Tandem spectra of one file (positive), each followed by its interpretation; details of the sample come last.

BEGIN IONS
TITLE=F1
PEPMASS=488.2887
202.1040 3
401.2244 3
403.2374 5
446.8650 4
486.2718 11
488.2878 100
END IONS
Ion formula probably C28H39N3NaO3+. This scan alone may not settle the call. RT = 5.0 min

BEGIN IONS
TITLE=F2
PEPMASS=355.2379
98.0609 37 C5H8NO+
112.0754 10 C6H10NO+
117.0691 6 C9H9+
124.0753 96 C7H10NO+
125.0808 9
129.0701 15 C10H9+
131.0852 13 C10H11+
138.0898 7 C8H12NO+
143.0848 17 C11H11+
145.1011 6 C11H13+
157.1003 28 C12H13+
159.1169 69 C12H15+
160.1167 8
185.1328 100 C14H17+
186.1332 13
270.1873 11
353.1593 11
355.2384 8 C22H31N2O2+ (precursor)
END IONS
Ion formula probably C22H31N2O2+. Confidence 0.77. RT = 5.1 min

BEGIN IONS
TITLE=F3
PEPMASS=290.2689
88.0764 27 C4H10NO+
118.0858 16 C5H12NO2+
119.0882 6
122.0797 5 C4H12NO3+
133.0665 7
242.2472 100 C15H32NO+ loss of CH4O2
243.2498 9
290.2687 50 C16H36NO3+ (precursor)
END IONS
Ion C16H36NO3+, likely [M+H]+ of C16H35NO3; structure open. Confidence 0.81. RT = 5.3 min.
Candidates for C16H35NO3 [M+H]+, with the chance of each: N,N-bis(2-hydroxyethyl)dodecan-1-amine oxide, CCCCCCCCCCCC[N+]([O-])(CCO)CCO (46%) | something else (54%)

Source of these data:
Source: Mus musculus
Acquired on: impact
Preparation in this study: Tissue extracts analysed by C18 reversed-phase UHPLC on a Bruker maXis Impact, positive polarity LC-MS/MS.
Material: vagina
Method: C18 RP-UHPLC positive maXis Impact
